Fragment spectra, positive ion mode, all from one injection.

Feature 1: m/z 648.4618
121.1235 49
211.2198 61
237.2334 62
507.4450 999 C32H59O4+
508.4483 346
509.4581 179 C32H61O4+
Assignment: Likely formula C34H66NO8P ([M+H]+, ion C34H67NO8P+). A better scan would help confirm this. Observed at 10.1 min.

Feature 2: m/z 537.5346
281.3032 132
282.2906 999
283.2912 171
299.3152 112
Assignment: [M+H]+ of C34H68N2O2; a weak lead is N-[2-(hexadecanoylamino)ethyl]hexadecanamide, CCCCCCCCCCCCCCCC(=O)NCCNC(=O)CCCCCCCCCCCCCCC or something close to it. Likely class: Fatty Acyls. Observed at 11.6 min.
Structure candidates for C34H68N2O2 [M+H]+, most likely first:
N-[2-(hexadecanoylamino)ethyl]hexadecanamide, CCCCCCCCCCCCCCCC(=O)NCCNC(=O)CCCCCCCCCCCCCCC: 0.51
something else: 0.49

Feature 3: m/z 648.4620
268.2699 49
299.2701 46
507.4417 999 C32H59O4+
508.4413 317 C31H58NO4+
509.4532 175
510.4549 46
Assignment: Likely formula C34H66NO8P ([M+H]+, ion C34H67NO8P+). Likely class: Glycerophospholipids. A better scan would help confirm this. Observed at 10.2 min.

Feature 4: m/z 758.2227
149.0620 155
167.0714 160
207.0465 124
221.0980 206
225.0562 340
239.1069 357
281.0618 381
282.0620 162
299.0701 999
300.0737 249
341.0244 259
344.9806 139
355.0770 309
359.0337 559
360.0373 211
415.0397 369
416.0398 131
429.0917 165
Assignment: Reads as siloxane background ion. A better scan would help confirm this. Observed at 11.8 min.

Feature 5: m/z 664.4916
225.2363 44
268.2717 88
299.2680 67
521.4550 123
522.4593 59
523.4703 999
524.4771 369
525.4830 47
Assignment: Best ion formula, uncertain: C35H71NO8P+. A better scan would help confirm this. Observed at 10.3 min.

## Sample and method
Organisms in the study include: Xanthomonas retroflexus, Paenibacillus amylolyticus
Acquired on: microTOF LC
Run details: time: 48 h; medium: 50% tryptic soy agar; extract: pooled methanol, butanol and ethyl acetate
Dataset: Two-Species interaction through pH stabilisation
Keywords: Metabolomics, Bacteria
Accession: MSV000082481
